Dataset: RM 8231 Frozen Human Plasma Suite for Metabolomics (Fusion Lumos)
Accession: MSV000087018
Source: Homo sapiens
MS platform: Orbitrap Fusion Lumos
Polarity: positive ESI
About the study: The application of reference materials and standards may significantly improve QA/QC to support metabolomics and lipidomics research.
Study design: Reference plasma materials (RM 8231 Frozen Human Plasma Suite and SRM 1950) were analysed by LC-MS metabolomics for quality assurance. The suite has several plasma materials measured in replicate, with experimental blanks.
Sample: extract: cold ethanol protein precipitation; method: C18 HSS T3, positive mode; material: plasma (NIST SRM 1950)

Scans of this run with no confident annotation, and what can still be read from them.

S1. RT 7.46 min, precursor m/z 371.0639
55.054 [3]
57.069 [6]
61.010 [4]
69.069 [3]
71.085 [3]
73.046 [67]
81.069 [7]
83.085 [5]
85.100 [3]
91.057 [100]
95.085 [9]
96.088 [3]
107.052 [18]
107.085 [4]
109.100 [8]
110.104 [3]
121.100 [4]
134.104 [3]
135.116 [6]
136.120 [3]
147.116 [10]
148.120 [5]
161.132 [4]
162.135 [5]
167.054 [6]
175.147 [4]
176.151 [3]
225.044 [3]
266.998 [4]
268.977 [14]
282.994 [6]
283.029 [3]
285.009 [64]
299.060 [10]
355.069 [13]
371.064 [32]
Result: Reads as siloxane background ion.

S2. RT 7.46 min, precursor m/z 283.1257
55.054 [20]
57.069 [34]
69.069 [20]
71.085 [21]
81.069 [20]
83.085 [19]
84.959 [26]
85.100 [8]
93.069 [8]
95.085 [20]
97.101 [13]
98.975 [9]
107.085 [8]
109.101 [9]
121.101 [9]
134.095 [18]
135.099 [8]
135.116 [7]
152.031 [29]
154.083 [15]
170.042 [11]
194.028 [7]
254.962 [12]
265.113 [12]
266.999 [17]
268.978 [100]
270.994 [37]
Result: Ion formula C11H20N2NaO5+; adduct and structure open. Likely class: Carboxylic acids and derivatives. Another ion of the same compound would help confirm this.
Fragment ions: 55.054: C4H7+ | 57.069: C4H9+ | 69.069: C5H9+ | 71.085: C5H11+ | 81.069: C6H9+ | 83.085: C6H11+ | 85.100: C6H13+ | 93.069: C7H9+ | 95.085: C7H11+ | 97.101: C7H13+ | 107.085: C8H11+ | 109.101: C8H13+ | 121.101: C9H13+ | 134.095: C9H12N+ | 135.116: C10H15+ | 152.031: C5H7NNaO3+ | 154.083: C6H13NNaO2+ | 170.042: C5H9NNaO4+ | 265.113: C11H18N2NaO4+ (loss of H2O)

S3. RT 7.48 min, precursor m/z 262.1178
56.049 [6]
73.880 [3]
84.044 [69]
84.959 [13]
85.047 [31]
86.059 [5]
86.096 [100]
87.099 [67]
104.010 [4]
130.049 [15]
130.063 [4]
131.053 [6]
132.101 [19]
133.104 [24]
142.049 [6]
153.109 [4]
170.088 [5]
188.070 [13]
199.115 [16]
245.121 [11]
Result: [M+H]+ of C13H15N3O3; a weak lead is Glycyl-tryptophan, NCC(=O)NC(Cc1c[nH]c2ccccc12)C(=O)O or something close to it.
Possible structures for C13H15N3O3 [M+H]+ (probability): Glycyl-tryptophan, NCC(=O)NC(Cc1c[nH]c2ccccc12)C(=O)O (54%) | none of these (46%)
Fragment ions: 56.049: C3H6N+ | 84.044: C4H6NO+ | 86.059: C4H8NO+ | 86.096: C5H12N+ | 130.049: C5H8NO3+ | 142.049: C6H8NO3+ | 188.070: C11H10NO2+ (loss of C2H6N2O)

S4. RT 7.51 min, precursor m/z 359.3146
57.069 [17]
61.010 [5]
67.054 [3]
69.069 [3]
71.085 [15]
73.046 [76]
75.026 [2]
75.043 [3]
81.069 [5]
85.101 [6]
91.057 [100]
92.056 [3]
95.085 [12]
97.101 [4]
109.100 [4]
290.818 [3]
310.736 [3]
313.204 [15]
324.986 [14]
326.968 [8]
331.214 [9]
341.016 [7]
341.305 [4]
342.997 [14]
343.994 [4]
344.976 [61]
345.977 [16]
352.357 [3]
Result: Ion formula C21H43O4+; adduct and structure open. Much of the strong signal is not assigned to this ion.

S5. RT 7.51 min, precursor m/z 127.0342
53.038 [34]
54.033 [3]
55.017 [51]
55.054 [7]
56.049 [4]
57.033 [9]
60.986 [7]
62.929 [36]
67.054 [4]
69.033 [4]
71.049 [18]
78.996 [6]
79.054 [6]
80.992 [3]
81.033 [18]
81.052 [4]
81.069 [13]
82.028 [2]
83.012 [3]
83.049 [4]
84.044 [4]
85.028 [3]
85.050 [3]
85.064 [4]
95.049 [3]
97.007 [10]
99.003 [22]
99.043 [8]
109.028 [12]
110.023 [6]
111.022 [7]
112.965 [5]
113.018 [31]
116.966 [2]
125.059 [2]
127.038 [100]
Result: Precursor loses C2H4 to 99.003. Fragments with one fitting formula: 71.049 C4H7O+.

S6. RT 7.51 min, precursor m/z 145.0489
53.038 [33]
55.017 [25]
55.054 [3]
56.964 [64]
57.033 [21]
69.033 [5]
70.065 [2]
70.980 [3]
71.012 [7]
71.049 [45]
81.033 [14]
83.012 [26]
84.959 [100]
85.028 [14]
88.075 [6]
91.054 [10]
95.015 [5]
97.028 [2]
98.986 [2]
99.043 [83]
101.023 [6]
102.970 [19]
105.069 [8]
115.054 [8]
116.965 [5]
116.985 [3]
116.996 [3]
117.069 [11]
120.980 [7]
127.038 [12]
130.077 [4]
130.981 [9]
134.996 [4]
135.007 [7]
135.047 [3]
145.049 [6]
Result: Ion formula C6H9O4+; adduct and structure open.
Fragment ions: 53.038: C4H5+ (loss of C2H4O4) | 55.017: C3H3O+ (loss of C3H6O3) | 57.033: C3H5O+ (loss of C3H4O3) | 69.033: C4H5O+ (loss of C2H4O3) | 71.012: C3H3O2+ (loss of C3H6O2) | 71.049: C4H7O+ (loss of C2H2O3) | 81.033: C5H5O+ (loss of CH2O2 + H2O) | 83.012: C4H3O2+ (loss of C2H6O2) | 85.028: C4H5O2+ (loss of C2H4O2) | 99.043: C5H7O2+ (loss of CH2O2) | 101.023: C4H5O3+ (loss of C2H4O) | 127.038: C6H7O3+ (loss of H2O) | 145.049: precursor

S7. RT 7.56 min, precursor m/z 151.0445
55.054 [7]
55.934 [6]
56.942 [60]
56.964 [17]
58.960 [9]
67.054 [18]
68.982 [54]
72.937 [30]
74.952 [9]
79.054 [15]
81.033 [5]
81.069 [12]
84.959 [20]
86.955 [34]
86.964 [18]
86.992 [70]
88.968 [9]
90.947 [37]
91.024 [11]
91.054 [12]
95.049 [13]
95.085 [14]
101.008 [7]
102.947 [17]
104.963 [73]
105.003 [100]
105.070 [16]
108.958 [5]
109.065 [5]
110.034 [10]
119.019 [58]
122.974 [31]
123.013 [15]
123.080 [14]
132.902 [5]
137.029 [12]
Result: Precursor loses C2H4 to 123.013, CH4O to 119.019, C2H6O to 105.003, C2H4O2 to 91.024. Fragments with one fitting formula: 105.070 C8H9+, 91.054 C7H7+, 79.054 C6H7+.

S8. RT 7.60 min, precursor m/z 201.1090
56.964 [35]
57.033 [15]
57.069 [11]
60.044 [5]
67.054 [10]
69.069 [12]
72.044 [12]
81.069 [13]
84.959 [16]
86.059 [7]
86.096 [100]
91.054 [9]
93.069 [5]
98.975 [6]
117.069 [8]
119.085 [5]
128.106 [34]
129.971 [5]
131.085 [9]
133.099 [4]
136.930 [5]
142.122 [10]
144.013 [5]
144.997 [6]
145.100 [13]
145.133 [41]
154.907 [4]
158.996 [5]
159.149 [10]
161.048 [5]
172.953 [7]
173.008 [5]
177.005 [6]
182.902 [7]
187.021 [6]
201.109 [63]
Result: Fragments with one fitting formula: 128.106 C7H14NO+, 57.069 C4H9+.
